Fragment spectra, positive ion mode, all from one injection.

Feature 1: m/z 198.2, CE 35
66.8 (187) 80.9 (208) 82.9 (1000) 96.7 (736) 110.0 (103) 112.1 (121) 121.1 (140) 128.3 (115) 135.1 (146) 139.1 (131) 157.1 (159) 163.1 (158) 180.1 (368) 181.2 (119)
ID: Best ion formula, uncertain: C12H24NO+. The call may need more than this one scan. Retention 1364 s.

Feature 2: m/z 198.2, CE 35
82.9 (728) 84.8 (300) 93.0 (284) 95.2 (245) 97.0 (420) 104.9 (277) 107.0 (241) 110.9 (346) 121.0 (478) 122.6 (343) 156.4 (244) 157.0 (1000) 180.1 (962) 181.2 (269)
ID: Best ion formula, uncertain: C12H24NO+. The call may need more than this one scan. Retention 1237 s.

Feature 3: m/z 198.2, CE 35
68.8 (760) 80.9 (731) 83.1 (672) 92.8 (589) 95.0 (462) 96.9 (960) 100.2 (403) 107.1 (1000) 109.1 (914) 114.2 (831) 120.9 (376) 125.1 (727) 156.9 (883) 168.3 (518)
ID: Best ion formula, uncertain: C12H24NO+. The call may need more than this one scan. Retention 1284 s.

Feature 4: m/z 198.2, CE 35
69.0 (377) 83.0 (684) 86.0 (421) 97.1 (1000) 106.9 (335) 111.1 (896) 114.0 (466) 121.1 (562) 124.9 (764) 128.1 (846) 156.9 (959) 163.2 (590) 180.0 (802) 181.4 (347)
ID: Best ion formula, uncertain: C12H24NO+. The call may need more than this one scan. Retention 1434 s.

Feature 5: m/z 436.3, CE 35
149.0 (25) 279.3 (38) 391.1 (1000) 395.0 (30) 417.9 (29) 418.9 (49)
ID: Best ion formula, uncertain: C26H46NO4+. The call may need more than this one scan. Retention 1436 s.

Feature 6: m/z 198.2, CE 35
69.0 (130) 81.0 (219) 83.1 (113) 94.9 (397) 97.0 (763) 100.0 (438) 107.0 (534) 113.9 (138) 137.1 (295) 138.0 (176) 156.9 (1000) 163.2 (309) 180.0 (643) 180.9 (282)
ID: Best ion formula, uncertain: C12H24NO+. The call may need more than this one scan. Retention 1263 s.

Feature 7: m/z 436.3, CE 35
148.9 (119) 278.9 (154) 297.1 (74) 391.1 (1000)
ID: Best ion formula, uncertain: C26H46NO4+. The call may need more than this one scan. Retention 1413 s.

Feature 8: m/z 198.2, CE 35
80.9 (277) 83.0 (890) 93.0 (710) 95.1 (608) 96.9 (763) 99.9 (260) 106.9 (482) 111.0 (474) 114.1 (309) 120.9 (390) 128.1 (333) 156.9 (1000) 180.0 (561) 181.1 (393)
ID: Best ion formula, uncertain: C12H24NO+. The call may need more than this one scan. The spectrum may be mixed. Retention 1360 s.

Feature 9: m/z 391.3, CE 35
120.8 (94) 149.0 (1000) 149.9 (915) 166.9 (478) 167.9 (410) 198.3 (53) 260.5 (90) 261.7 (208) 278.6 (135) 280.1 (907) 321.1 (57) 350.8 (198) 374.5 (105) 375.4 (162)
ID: Best ion formula, uncertain: C24H39O4+. The call may need more than this one scan. Retention 1422 s.

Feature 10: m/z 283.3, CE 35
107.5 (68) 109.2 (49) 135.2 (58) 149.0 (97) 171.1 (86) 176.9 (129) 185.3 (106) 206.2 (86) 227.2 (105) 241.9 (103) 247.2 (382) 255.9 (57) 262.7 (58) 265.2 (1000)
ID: Best ion formula, uncertain: C18H35O2+. The call may need more than this one scan. Retention 1293 s.

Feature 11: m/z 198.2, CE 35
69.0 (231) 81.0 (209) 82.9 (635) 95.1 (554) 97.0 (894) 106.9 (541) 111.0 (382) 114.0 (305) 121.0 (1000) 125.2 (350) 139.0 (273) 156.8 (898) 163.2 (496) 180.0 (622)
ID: Best ion formula, uncertain: C12H24NO+. The call may need more than this one scan. The spectrum may be mixed. Retention 1436 s.

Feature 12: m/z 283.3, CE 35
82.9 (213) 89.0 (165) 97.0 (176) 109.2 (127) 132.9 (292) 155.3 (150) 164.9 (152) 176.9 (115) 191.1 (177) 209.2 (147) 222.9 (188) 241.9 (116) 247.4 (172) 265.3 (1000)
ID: Best ion formula, uncertain: C18H35O2+. The call may need more than this one scan. Retention 1374 s.

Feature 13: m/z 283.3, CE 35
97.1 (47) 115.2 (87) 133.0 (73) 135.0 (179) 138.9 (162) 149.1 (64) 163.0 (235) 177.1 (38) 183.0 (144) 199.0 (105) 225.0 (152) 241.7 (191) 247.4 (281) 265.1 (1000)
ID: Best ion formula, uncertain: C18H35O2+. The call may need more than this one scan. Retention 1270 s.

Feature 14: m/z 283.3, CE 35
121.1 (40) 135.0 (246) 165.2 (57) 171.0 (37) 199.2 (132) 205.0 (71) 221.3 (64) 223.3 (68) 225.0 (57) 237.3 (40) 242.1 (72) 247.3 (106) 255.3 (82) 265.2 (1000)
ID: Best ion formula, uncertain: C18H35O2+. The call may need more than this one scan. Retention 1237 s.

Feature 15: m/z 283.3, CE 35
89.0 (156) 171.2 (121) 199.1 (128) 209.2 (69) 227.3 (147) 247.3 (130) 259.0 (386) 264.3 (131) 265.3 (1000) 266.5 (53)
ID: Best ion formula, uncertain: C18H35O2+. The call may need more than this one scan. Retention 1346 s.

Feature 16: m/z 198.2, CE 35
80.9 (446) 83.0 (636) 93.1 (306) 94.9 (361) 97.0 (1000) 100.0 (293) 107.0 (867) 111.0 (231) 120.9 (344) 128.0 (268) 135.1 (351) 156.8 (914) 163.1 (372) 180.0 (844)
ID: Best ion formula, uncertain: C12H24NO+. The call may need more than this one scan. Retention 1387 s.

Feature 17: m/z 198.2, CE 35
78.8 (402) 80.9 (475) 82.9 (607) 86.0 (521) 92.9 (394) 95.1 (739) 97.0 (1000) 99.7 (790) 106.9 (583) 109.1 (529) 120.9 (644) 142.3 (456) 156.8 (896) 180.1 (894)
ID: Best ion formula, uncertain: C12H24NO+. The call may need more than this one scan. Retention 1287 s.

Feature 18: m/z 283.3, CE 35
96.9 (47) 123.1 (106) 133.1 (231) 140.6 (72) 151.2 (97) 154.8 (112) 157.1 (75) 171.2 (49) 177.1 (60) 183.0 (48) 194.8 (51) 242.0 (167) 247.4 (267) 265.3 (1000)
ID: Best ion formula, uncertain: C18H35O2+. The call may need more than this one scan. Retention 1318 s.

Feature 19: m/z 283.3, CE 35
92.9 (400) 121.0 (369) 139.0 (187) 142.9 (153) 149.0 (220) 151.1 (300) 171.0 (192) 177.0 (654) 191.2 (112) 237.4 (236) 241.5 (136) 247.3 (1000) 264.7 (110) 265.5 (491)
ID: Best ion formula, uncertain: C18H35O2+. This scan alone may not settle the call. Retention 1432 s.

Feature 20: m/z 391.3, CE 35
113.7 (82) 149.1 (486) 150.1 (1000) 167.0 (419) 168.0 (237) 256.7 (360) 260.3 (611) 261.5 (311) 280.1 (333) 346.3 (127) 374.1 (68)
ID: Best ion formula, uncertain: C24H39O4+. The call may need more than this one scan. Retention 1214 s.

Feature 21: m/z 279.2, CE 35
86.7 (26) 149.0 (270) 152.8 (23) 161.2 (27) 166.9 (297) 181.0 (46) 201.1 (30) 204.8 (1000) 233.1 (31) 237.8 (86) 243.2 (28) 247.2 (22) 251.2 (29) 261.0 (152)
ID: Best ion formula, uncertain: C16H23O4+. The call may need more than this one scan. Retention 1415 s.

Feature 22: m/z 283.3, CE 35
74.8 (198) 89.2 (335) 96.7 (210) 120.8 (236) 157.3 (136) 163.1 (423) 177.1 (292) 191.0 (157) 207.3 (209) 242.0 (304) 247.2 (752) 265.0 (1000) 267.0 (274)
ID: Best ion formula, uncertain: C18H35O2+. The call may need more than this one scan. Retention 1401 s.

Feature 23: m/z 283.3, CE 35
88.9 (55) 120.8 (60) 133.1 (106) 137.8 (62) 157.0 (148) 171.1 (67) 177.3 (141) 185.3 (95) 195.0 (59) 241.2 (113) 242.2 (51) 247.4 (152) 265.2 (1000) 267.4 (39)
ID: Best ion formula, uncertain: C18H35O2+. The call may need more than this one scan. Retention 1472 s.

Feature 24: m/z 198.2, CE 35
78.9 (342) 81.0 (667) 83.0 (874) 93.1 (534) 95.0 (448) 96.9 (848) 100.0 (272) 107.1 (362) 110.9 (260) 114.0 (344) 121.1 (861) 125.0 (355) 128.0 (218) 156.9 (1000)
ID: Best ion formula, uncertain: C12H24NO+. The call may need more than this one scan. Retention 1261 s.

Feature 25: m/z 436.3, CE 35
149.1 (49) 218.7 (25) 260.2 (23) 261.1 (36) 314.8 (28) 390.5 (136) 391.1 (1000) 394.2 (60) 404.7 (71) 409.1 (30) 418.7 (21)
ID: Best ion formula, uncertain: C26H46NO4+. The call may need more than this one scan. Retention 1238 s.

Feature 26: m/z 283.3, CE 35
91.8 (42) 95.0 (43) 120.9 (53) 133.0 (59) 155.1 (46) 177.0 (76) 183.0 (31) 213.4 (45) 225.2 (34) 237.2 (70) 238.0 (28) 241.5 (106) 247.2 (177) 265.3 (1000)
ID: Best ion formula, uncertain: C18H35O2+. This scan alone may not settle the call. Retention 1428 s.

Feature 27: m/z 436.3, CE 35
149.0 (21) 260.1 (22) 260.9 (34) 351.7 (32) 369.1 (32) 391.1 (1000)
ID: Best ion formula, uncertain: C26H46NO4+. The call may need more than this one scan. Retention 1486 s.

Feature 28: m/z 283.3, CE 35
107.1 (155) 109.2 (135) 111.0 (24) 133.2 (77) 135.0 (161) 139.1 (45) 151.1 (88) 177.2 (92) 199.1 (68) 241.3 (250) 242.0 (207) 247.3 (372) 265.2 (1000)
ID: Best ion formula, uncertain: C18H35O2+. The call may need more than this one scan. Retention 1375 s.

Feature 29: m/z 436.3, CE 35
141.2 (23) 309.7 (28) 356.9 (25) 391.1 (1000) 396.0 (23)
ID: Best ion formula, uncertain: C26H46NO4+. The call may need more than this one scan. Retention 1264 s.

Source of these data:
MS platform: LTQ-FT (Thermo Fisher Scientific)
Run details: blank or medium control
Project: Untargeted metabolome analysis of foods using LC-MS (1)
